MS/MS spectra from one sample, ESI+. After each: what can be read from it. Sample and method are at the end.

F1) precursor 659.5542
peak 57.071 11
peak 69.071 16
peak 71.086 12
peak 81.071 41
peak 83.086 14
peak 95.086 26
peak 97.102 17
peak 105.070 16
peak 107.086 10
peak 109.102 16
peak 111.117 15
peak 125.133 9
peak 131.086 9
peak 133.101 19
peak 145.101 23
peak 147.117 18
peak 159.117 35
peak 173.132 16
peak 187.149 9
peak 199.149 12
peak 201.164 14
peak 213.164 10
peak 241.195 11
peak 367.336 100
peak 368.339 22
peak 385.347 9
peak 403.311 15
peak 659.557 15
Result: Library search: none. Formula candidates: C37H75N2O7+ 0.21. Fragments with one fitting formula: 147.117 C11H15+, 133.101 C10H13+, 131.086 C10H11+, 125.133 C9H17+, 111.117 C8H15+, 109.102 C8H13+, 107.086 C8H11+, 105.070 C8H9+, 97.102 C7H13+, 95.086 C7H11+, 83.086 C6H11+, 81.071 C6H9+, 71.086 C5H11+, 69.071 C5H9+, 57.071 C4H9+. Retention 792 s.

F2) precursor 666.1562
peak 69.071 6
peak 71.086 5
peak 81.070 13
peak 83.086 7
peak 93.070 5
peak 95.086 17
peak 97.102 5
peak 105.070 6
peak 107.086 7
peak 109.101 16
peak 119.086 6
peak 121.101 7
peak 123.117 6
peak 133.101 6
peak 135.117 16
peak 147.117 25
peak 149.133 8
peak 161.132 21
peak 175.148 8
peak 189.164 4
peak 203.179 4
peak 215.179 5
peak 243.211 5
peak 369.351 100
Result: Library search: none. Formula: undetermined. Fragments with one fitting formula: 149.133 C11H17+, 135.117 C10H15+, 133.101 C10H13+, 123.117 C9H15+, 121.101 C9H13+, 119.086 C9H11+, 109.101 C8H13+, 107.086 C8H11+, 105.070 C8H9+, 97.102 C7H13+, 95.086 C7H11+, 83.086 C6H11+, 81.070 C6H9+, 69.071 C5H9+. Retention 792 s.

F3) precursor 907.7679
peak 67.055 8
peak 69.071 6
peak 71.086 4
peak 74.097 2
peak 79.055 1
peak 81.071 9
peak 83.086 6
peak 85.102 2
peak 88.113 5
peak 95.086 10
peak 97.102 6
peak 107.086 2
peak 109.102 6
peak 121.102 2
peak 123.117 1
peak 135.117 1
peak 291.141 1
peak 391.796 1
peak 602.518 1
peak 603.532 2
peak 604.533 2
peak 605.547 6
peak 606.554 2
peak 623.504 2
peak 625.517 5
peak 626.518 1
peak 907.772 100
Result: Ion C57H104NaO6+, likely [M+Na]+ of C57H104O6; structure open. Likely class: Glycerolipids. Estimated probability 0.95. Retention 800 s.
Annotated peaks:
  m/z 907.772 C57H104NaO6+ precursor
  m/z 623.504 C39H68NaO4+
  m/z 605.547 C37H74NaO4+
  m/z 135.117 C10H15+
  m/z 123.117 C9H15+
  m/z 121.102 C9H13+
  m/z 109.102 C8H13+
  m/z 107.086 C8H11+
  m/z 97.102 C7H13+
  m/z 95.086 C7H11+
  m/z 85.102 C6H13+
  m/z 83.086 C6H11+
  m/z 81.071 C6H9+
  m/z 79.055 C6H7+
  m/z 71.086 C5H11+
  m/z 69.071 C5H9+
  m/z 67.055 C5H7+

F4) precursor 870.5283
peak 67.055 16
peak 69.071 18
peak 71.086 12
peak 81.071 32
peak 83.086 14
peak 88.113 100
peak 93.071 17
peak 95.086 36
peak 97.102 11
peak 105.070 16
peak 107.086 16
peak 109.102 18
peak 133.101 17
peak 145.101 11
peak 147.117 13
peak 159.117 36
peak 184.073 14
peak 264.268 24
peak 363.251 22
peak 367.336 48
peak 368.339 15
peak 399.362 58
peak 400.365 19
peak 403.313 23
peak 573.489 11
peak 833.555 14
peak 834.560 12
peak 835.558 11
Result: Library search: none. Formula: undetermined. Fragments with one fitting formula: 133.101 C10H13+, 109.102 C8H13+, 107.086 C8H11+, 105.070 C8H9+, 97.102 C7H13+, 95.086 C7H11+, 93.071 C7H9+, 88.113 C5H14N+, 83.086 C6H11+, 81.071 C6H9+, 71.086 C5H11+, 69.071 C5H9+, 67.055 C5H7+. Retention 806 s.

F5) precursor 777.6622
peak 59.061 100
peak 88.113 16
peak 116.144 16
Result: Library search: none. Formula: undetermined. Fragments with one fitting formula: 116.144 C7H18N+, 88.113 C5H14N+, 59.061 C2H7N2+. Retention 817 s.

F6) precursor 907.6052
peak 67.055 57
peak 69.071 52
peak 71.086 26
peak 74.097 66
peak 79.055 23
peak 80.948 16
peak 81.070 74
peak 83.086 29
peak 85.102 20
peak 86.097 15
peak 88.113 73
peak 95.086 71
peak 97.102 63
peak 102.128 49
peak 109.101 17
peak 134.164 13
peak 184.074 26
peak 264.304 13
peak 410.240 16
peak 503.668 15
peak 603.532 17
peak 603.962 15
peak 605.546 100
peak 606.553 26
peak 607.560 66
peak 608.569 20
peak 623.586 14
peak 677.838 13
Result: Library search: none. Formula: undetermined. Fragments with one fitting formula: 109.101 C8H13+, 102.128 C6H16N+, 97.102 C7H13+, 95.086 C7H11+, 88.113 C5H14N+, 86.097 C5H12N+, 85.102 C6H13+, 83.086 C6H11+, 81.070 C6H9+, 79.055 C6H7+, 74.097 C4H12N+, 71.086 C5H11+, 69.071 C5H9+, 67.055 C5H7+. Retention 833 s.

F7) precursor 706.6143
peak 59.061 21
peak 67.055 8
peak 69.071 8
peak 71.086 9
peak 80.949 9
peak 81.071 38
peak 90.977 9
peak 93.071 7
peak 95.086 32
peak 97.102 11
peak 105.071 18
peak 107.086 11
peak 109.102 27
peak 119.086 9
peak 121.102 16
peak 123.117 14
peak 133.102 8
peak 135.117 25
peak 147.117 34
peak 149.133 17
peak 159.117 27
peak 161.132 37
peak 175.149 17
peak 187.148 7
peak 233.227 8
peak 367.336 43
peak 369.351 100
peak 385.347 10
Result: Likely the lipid CE 20:4;O (C47H76O3, [M+NH4]+). Estimated probability 0.79. Retention 859 s.
Annotated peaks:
  m/z 385.347 C27H45O+
  m/z 369.351 C27H45+
  m/z 367.336 C27H43+
  m/z 233.227 C17H29+
  m/z 187.148 C14H19+
  m/z 175.149 C13H19+
  m/z 161.132 C12H17+
  m/z 159.117 C12H15+
  m/z 149.133 C11H17+
  m/z 147.117 C11H15+
  m/z 135.117 C10H15+
  m/z 133.102 C10H13+
  m/z 123.117 C9H15+
  m/z 121.102 C9H13+
  m/z 119.086 C9H11+
  m/z 109.102 C8H13+
  m/z 107.086 C8H11+
  m/z 105.071 C8H9+
  m/z 97.102 C7H13+
  m/z 95.086 C7H11+
  m/z 93.071 C7H9+
  m/z 81.071 C6H9+
  m/z 71.086 C5H11+
  m/z 69.071 C5H9+
  m/z 67.055 C5H7+

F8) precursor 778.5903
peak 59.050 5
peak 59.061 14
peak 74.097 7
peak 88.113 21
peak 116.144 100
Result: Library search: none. Formula: undetermined. Fragments with one fitting formula: 116.144 C7H18N+, 88.113 C5H14N+, 74.097 C4H12N+, 59.061 C2H7N2+, 59.050 C3H7O+. Retention 931 s.

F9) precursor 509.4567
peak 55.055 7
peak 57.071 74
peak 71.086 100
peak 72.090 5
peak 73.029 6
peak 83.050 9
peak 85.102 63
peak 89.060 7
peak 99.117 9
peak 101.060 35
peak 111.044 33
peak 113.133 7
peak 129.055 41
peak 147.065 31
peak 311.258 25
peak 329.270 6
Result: Best ion formula, uncertain: C32H61O4+. Estimated probability 0.80. Retention 999 s.
Annotated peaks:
  m/z 329.270 C19H37O4+ (loss of C13H24)
  m/z 311.258 C19H35O3+ (loss of C13H26O)
  m/z 147.065 C6H11O4+
  m/z 129.055 C6H9O3+
  m/z 113.133 C8H17+
  m/z 111.044 C6H7O2+
  m/z 101.060 C5H9O2+
  m/z 99.117 C7H15+
  m/z 85.102 C6H13+
  m/z 83.050 C5H7O+
  m/z 73.029 C3H5O2+
  m/z 71.086 C5H11+
  m/z 57.071 C4H9+
  m/z 55.055 C4H7+

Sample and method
Source: Homo sapiens
Study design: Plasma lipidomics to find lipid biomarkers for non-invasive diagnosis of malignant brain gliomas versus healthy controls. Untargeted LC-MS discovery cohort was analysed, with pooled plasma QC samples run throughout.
Material: plasma
Extract: chloroform/methanol (2:1)
Project: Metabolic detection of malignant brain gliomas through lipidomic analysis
Tags: Malignant brain gliomas, Lipidomics
